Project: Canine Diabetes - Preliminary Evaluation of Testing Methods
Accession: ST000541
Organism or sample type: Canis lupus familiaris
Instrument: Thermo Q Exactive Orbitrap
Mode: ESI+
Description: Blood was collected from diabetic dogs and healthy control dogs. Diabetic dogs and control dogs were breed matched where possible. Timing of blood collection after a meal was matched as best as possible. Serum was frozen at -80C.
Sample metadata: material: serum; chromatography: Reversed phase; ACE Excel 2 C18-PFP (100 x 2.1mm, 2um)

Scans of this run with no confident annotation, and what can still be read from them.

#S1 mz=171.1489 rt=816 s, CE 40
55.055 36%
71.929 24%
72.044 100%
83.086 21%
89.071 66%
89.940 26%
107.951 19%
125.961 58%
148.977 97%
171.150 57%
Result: Tentatively 3-Cyclohexyl-1,1-dimethylurea, CN(C)C(=O)NC1CCCCC1 or a related isomer (C9H18N2O, [M+H]+).

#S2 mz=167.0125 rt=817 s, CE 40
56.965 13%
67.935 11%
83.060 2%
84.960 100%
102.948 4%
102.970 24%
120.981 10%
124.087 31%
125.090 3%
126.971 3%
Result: Likely inorganic or metal-containing ion.

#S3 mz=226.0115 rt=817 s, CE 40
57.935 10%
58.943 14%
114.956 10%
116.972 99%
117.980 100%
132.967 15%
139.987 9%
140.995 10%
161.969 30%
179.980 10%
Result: Likely inorganic or metal-containing ion.

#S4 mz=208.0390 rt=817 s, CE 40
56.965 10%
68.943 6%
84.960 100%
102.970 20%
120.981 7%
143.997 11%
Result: Likely inorganic or metal-containing ion.

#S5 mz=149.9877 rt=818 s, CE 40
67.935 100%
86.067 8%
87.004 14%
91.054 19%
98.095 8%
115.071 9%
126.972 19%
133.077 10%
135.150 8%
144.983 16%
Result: Likely inorganic or metal-containing ion.

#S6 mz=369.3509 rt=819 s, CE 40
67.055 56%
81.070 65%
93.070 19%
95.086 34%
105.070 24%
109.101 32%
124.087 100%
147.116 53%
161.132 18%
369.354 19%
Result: Best ion formula, uncertain: C27H45+.
Fragment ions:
- 67.055 = C5H7+
- 81.070 = C6H9+
- 93.070 = C7H9+
- 95.086 = C7H11+
- 105.070 = C8H9+
- 109.101 = C8H13+
- 147.116 = C11H15+
- 161.132 = C12H17+
- 369.354 = precursor

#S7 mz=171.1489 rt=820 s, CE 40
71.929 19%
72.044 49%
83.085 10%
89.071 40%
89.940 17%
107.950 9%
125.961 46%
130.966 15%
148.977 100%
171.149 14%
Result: Best ion formula, uncertain: C9H19N2O+. Much of the strong signal is not assigned to this ion.

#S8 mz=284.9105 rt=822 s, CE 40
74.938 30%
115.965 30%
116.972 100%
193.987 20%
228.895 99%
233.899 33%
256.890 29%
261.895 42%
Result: Likely inorganic or metal-containing ion.

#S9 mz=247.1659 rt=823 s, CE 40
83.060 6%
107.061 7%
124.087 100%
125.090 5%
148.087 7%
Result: Best ion formula, uncertain: C12H19N6+.
Fragment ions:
- 83.060 = C4H7N2+
- 107.061 = C6H7N2+
- 124.087 = C6H10N3+
- 148.087 = C8H10N3+ (loss of C4H9N3)

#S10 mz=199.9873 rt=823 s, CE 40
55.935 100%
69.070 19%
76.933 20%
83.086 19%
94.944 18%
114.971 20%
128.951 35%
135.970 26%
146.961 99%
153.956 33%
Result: Likely inorganic or metal-containing ion.

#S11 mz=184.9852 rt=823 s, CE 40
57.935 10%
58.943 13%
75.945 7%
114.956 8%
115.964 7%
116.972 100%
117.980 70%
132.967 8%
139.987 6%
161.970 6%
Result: Likely inorganic or metal-containing ion.

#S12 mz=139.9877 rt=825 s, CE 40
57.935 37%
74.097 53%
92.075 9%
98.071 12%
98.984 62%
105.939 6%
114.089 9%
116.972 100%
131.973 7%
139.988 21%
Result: Likely inorganic or metal-containing ion. A better scan would help confirm this.

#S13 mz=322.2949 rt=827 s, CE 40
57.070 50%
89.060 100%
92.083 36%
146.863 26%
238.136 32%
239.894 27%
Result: Tentatively 2-[2-(2-undecoxyethoxy)ethoxy]ethanol, CCCCCCCCCCCOCCOCCOCCO or a related isomer (C17H36O4, [M+NH4]+). A better scan would help confirm this.
Candidates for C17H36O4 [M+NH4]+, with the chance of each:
- 2-[2-(2-undecoxyethoxy)ethoxy]ethanol, CCCCCCCCCCCOCCOCCOCCO 67%
- none of these 33%
Fragment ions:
- 57.070 = C4H9+

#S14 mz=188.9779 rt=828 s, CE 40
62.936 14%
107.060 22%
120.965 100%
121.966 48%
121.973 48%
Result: Likely inorganic or metal-containing ion.

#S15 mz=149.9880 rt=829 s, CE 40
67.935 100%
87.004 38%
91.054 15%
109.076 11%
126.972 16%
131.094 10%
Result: Likely inorganic or metal-containing ion.

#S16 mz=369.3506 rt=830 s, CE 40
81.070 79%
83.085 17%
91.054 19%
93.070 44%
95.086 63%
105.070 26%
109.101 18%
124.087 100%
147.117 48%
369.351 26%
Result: Best ion formula, uncertain: C27H45+. A better scan would help confirm this.
Fragment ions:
- 81.070 = C6H9+
- 83.085 = C6H11+
- 91.054 = C7H7+
- 93.070 = C7H9+
- 95.086 = C7H11+
- 105.070 = C8H9+
- 109.101 = C8H13+
- 147.117 = C11H15+
- 369.351 = precursor

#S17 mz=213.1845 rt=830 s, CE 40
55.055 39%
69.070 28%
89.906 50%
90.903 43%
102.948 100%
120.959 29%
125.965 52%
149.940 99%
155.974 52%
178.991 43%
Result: Likely inorganic or metal-containing ion.

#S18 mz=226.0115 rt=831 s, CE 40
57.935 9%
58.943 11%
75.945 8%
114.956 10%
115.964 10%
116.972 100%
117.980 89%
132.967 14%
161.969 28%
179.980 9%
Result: Likely inorganic or metal-containing ion.

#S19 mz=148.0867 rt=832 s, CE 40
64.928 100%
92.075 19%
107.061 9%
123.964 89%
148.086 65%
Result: Likely inorganic or metal-containing ion.

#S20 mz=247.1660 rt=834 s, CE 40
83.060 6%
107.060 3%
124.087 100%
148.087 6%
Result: Best ion formula, uncertain: C12H19N6+.
Fragment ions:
- 83.060 = C4H7N2+
- 124.087 = C6H10N3+
- 148.087 = C8H10N3+ (loss of C4H9N3)

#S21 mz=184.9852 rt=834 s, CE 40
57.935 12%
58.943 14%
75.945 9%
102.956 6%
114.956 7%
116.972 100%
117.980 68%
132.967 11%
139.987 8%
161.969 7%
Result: Likely inorganic or metal-containing ion.

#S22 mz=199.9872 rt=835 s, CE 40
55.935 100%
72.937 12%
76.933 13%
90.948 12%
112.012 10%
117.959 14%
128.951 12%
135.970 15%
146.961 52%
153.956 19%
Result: Likely inorganic or metal-containing ion.

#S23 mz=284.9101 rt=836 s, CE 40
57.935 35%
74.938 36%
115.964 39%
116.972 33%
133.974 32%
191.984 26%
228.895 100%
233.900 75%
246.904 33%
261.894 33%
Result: Likely inorganic or metal-containing ion.

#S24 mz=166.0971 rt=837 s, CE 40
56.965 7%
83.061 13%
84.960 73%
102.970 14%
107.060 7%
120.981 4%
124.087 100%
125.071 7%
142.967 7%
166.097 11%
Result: Best ion formula, uncertain: C8H12N3O+.
Candidates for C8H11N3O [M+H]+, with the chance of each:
- N-(4,6-dimethylpyrimidin-2-yl)acetamide, CC(=O)Nc1nc(C)cc(C)n1 4%
- 1-(4,6-dimethyl-1,3,5-triazin-2-yl)propan-2-one, CC(=O)Cc1nc(C)nc(C)n1 3%
- N-(2,6-dimethylpyrimidin-4-yl)acetamide, CC(=O)Nc1cc(C)nc(C)n1 (in silico) 3%
- none of these 90%
Fragment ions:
- 83.061 = C4H7N2+ (loss of C4H5NO)
- 107.060 = C6H7N2+ (loss of C2H5NO)
- 124.087 = C6H10N3+ (loss of C2H2O)
- 125.071 = C6H9N2O+ (loss of C2H3N)
- 166.097 = precursor

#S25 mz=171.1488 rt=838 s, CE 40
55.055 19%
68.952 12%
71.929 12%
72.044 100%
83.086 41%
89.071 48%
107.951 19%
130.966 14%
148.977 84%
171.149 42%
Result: Tentatively 3-Cyclohexyl-1,1-dimethylurea, CN(C)C(=O)NC1CCCCC1 or a related isomer (C9H18N2O, [M+H]+).
Candidates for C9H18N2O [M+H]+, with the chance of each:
- 3-Cyclohexyl-1,1-dimethylurea, CN(C)C(=O)NC1CCCCC1 47%
- none of these 53%
Fragment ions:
- 55.055 = C4H7+
- 72.044 = C3H6NO+ (loss of C6H13N)
- 83.086 = C6H11+ (loss of C3H8N2O)
- 89.071 = C3H9N2O+ (loss of C6H10)
- 171.149 = precursor

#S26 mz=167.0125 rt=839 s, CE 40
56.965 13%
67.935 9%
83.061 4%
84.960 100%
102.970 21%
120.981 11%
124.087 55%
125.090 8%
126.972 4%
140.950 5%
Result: Likely inorganic or metal-containing ion.

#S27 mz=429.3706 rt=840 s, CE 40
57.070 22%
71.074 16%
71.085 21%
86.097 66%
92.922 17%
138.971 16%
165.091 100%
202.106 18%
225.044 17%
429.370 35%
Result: Not annotated.

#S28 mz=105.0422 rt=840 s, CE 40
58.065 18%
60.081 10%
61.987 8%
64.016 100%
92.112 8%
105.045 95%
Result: Unassigned.

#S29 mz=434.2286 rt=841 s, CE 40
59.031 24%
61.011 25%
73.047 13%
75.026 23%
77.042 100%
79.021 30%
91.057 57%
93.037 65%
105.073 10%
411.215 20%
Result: Candidate ion formulas, none certain: C23H36N3OS2+ (score 0.10, explains 67%).

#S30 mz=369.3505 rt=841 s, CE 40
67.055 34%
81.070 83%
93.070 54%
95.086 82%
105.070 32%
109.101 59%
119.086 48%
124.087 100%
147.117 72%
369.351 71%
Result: The ion is C27H45+. Class: Steroids and steroid derivatives.
Candidates, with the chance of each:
- Cholestan-3-One, CC(C)CCCC(C)C1CCC2C3CCC4CC(=O)CCC4(C)C3CCC12C as [M+H-H2O]+ 18%
- 5-beta-cholestan-3-beta,6-beta-diol, CC(C)CCCC(C)C1CCC2C3CC(O)C4CC(O)CCC4(C)C3CCC12C as [M+H-2H2O]+ 7%
- 5beta-cholestane-3alpha,7alpha-diol, CC(C)CCCC(C)C1CCC2C3C(O)CC4CC(O)CCC4(C)C3CCC12C as [M+H-2H2O]+ 6%
- 5alpha-Hydroxycholesterol, CC(C)CCCC(C)C1CCC2C3CCC4(O)CC(O)CCC4(C)C3CCC12C as [M+H-2H2O]+ 6%
- CC(C)CCCC(C)C1CCC2C3CCC4CC(O)CC(O)C4(C)C3CCC12C as [M+H-2H2O]+ 5%
- none of these 58%
Fragment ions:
- 67.055 = C5H7+
- 81.070 = C6H9+
- 93.070 = C7H9+
- 95.086 = C7H11+
- 105.070 = C8H9+
- 109.101 = C8H13+
- 119.086 = C9H11+
- 147.117 = C11H15+
- 369.351 = precursor

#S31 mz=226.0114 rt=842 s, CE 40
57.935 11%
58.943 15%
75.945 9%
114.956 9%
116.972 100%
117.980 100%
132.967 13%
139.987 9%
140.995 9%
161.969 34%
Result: Likely inorganic or metal-containing ion.

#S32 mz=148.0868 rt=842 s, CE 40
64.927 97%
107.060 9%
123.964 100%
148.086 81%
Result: Likely inorganic or metal-containing ion.

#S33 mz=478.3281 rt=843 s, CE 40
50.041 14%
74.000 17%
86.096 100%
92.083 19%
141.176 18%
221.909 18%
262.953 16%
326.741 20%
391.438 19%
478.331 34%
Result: Likely formula C24H48NO6P ([M+H]+, ion C24H49NO6P+).

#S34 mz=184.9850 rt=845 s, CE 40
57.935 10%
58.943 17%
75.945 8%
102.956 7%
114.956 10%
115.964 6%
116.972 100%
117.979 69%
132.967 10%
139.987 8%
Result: Likely inorganic or metal-containing ion.
